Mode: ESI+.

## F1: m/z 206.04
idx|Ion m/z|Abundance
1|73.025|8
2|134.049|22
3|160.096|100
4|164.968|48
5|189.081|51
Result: Reads as siloxane background ion. A better scan would help confirm this. Retention time: 6.1 min.

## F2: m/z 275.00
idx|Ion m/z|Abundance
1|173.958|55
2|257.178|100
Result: Reads as inorganic or metal-containing ion. A better scan would help confirm this. Retention time: 6.1 min.

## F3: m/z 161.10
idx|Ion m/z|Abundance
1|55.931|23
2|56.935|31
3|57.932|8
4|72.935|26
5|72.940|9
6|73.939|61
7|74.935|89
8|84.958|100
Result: Reads as inorganic or metal-containing ion. Retention time: 6.1 min.

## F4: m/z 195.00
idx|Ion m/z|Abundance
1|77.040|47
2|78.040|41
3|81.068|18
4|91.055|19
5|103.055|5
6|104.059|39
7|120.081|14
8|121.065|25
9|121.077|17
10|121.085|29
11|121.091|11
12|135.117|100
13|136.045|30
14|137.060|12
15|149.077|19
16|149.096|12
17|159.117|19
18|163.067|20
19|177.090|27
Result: No annotation. The spectrum may be mixed. Retention time: 6.1 min.

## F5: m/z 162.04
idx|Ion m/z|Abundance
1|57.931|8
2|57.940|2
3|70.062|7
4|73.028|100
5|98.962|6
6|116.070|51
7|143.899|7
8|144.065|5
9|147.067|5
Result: Low-mass fragments fit 73.028 C3H5O2+. Retention time: 6.1 min.

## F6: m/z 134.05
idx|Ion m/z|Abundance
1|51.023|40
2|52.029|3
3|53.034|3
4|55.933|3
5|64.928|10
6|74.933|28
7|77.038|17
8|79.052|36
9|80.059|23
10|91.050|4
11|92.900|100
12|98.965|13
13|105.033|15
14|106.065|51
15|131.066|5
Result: Reads as inorganic or metal-containing ion. A better scan would help confirm this. Retention time: 6.1 min.

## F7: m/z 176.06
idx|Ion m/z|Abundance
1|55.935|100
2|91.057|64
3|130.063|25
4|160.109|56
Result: Reads as inorganic or metal-containing ion. A better scan would help confirm this. Retention time: 6.1 min.

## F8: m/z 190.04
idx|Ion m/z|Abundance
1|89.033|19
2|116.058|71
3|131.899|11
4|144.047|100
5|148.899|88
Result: Reads as inorganic or metal-containing ion. A better scan would help confirm this. Retention time: 6.1 min.

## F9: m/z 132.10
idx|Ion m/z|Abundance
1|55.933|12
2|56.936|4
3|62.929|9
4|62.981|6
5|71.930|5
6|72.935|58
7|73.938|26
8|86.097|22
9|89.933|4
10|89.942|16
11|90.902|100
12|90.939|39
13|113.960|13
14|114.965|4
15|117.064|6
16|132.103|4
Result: Low-mass fragments fit 86.097 C5H12N+. The spectrum may be mixed. Retention time: 6.1 min.

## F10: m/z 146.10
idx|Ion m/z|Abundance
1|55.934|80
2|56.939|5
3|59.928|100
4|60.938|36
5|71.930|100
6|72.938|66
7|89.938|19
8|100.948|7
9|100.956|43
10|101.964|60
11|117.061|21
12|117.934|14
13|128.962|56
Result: Reads as inorganic or metal-containing ion. Retention time: 6.1 min.

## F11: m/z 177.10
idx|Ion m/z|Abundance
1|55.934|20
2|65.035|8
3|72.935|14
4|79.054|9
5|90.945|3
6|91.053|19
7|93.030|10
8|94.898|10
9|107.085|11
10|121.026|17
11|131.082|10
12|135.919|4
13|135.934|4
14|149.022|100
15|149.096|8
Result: Reads as inorganic or metal-containing ion. A better scan would help confirm this. Retention time: 6.1 min.

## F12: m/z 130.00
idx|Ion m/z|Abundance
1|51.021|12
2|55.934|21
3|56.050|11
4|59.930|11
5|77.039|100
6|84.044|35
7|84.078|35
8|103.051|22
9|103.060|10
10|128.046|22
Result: Reads as inorganic or metal-containing ion. A better scan would help confirm this. Retention time: 6.1 min.

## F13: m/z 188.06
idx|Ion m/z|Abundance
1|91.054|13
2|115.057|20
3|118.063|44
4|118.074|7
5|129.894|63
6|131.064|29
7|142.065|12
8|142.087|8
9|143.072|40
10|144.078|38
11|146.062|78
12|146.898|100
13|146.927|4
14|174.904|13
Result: Reads as inorganic or metal-containing ion. A better scan would help confirm this. Retention time: 6.1 min.

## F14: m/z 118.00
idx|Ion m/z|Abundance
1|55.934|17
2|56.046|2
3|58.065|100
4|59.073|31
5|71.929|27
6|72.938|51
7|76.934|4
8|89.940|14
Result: Reads as inorganic or metal-containing ion. Retention time: 6.1 min.

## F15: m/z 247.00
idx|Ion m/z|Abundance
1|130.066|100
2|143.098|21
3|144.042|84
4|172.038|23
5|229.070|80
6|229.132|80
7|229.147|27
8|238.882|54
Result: Reads as inorganic or metal-containing ion. A better scan would help confirm this. Retention time: 6.1 min.

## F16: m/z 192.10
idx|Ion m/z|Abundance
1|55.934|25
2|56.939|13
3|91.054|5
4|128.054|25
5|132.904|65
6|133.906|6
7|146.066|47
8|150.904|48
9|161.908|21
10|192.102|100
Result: Reads as inorganic or metal-containing ion. A better scan would help confirm this. Retention time: 6.1 min.

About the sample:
Organism: Mus musculus
Mass spectrometer: ABI Sciex 5600 TripleTOF
Preparation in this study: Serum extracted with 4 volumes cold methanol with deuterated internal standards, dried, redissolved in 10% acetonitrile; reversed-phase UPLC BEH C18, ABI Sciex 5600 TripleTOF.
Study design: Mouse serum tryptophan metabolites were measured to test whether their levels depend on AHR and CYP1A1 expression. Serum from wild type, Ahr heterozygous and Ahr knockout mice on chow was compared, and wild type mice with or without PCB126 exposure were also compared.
This injection: genotype: Ahr knockout (Ahr-/-); treatment: none (chow diet); material: serum; chromatography: Reversed phase; ACQUITY UPLC BEH C18 (100 x 2.1mm,1.7um)
Title: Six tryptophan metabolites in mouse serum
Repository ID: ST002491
